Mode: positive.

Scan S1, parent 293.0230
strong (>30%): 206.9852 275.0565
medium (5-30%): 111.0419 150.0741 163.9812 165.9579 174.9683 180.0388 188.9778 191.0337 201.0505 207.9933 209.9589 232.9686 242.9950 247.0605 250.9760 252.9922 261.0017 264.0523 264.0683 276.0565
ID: Precursor loses C3H6 to 250.9760. Formula: undetermined. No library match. tR 65 s.

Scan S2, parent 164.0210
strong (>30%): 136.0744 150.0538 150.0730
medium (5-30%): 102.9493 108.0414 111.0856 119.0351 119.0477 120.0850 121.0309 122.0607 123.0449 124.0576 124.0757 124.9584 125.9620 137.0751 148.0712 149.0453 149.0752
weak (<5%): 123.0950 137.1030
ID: Formula: undetermined. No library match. tR 65 s.

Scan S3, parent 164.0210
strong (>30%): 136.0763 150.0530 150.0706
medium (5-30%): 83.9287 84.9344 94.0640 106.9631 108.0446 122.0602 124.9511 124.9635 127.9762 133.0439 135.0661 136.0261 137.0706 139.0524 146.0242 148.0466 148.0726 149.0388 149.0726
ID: Precursor loses CO to 136.0261. Formula: undetermined. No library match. tR 64 s.

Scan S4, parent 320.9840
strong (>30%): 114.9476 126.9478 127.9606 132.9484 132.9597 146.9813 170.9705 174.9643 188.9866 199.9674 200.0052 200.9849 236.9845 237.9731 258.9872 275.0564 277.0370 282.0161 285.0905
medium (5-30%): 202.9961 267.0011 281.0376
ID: Reads as inorganic or metal-containing ion. tR 63 s.

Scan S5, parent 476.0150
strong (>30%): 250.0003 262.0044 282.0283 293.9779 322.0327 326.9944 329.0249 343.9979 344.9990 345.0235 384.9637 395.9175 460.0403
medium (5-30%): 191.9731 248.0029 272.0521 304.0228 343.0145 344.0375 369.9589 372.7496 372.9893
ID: Likely formula C10H16N5O11P3 ([M+H]+, ion C10H17N5O11P3+). A better scan would help confirm this. tR 56 s.
Possible structures for C10H16N5O11P3 [M+H]+ (probability): 2',3'-Dideoxyadenosine-5-triphosphate, Nc1ncnc2c1ncn2C1CCC(COP(=O)(O)OP(=O)(O)OP(=O)(O)O)O1: 0.40; CC1OC(n2cnc3c(N)ncnc32)CC1OP(=O)(O)OP(=O)(O)OP(=O)(O)O: 0.08; not listed: 0.52
Fragment ions: m/z 191.9731 C3H4N3O3P2+; m/z 343.9979 C7H13N3O7P3+ (loss of C3H4N2O4); m/z 345.0235 C6H13N5O8P2+•; m/z 384.9637 C8H10N3O9P3+•

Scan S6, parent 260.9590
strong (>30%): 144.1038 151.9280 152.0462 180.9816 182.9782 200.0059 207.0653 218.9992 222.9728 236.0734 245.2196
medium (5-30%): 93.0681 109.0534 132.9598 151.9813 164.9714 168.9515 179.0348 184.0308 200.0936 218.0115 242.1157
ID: Formula: undetermined. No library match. tR 64 s.

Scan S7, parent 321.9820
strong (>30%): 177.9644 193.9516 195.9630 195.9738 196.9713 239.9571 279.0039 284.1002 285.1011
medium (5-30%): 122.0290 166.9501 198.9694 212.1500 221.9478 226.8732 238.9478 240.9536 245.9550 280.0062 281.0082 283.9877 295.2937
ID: Reads as inorganic or metal-containing ion. tR 52 s.

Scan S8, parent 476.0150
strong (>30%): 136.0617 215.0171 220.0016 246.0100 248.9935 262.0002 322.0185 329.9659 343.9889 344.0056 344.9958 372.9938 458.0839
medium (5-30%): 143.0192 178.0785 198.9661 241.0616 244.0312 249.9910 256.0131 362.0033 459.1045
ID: Likely formula C10H16N5O11P3 ([M+H]+, ion C10H17N5O11P3+). tR 58 s.
Possible structures for C10H16N5O11P3 [M+H]+ (probability): 2',3'-Dideoxyadenosine-5-triphosphate, Nc1ncnc2c1ncn2C1CCC(COP(=O)(O)OP(=O)(O)OP(=O)(O)O)O1: 0.50; CC1OC(n2cnc3c(N)ncnc32)CC1OP(=O)(O)OP(=O)(O)OP(=O)(O)O: 0.09; not listed: 0.41
Fragment ions: m/z 143.0192 C2H7O7+; m/z 198.9661 C4N4O4P+; m/z 322.0185 C7H9N5O8P+ (loss of C3H8O3P2)

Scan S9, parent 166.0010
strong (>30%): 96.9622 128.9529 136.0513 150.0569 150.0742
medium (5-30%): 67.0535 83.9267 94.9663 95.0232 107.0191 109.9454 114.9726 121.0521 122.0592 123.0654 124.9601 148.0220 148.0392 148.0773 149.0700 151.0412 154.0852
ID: Formula: undetermined. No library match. tR 60 s.

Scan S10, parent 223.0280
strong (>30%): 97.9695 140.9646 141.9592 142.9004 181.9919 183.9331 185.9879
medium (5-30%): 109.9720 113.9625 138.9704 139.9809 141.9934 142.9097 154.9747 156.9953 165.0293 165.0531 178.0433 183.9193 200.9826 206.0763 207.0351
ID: Formula: undetermined. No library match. tR 63 s.

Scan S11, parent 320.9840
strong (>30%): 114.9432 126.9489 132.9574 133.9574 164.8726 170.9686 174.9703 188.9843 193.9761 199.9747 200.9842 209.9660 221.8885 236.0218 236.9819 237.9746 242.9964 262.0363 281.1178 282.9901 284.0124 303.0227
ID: Reads as inorganic or metal-containing ion. tR 61 s.

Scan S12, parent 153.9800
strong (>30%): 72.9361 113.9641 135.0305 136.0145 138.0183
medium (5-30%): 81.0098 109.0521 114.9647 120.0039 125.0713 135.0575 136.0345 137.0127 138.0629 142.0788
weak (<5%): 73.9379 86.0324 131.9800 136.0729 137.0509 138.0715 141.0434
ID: Formula: undetermined. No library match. tR 65 s.

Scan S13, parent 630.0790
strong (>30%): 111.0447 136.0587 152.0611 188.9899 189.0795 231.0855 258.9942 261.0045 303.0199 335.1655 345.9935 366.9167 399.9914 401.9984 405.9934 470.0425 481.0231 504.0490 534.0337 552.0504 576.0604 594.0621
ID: By mass alone: 111.0447 C6H7O2+. Formula: undetermined. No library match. tR 61 s.

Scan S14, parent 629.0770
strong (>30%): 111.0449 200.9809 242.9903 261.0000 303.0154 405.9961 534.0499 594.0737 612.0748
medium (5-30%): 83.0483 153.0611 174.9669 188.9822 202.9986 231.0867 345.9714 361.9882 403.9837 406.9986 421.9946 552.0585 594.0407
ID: Precursor loses H2O + NH3 to 594.0407. By mass alone: 111.0449 C6H7O2+. Formula: undetermined. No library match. tR 65 s.

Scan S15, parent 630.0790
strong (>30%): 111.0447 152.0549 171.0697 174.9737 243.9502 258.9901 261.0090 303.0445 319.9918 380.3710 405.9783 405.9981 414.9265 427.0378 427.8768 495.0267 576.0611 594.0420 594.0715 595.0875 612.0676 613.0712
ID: Precursor loses H2O to 612.0676. By mass alone: 111.0447 C6H7O2+. Formula: undetermined. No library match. tR 63 s.

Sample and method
Acquired on: Xevo TQ MS
Run type: pooled QC
Project: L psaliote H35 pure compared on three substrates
Tags: Hyperparasite fungi
MassIVE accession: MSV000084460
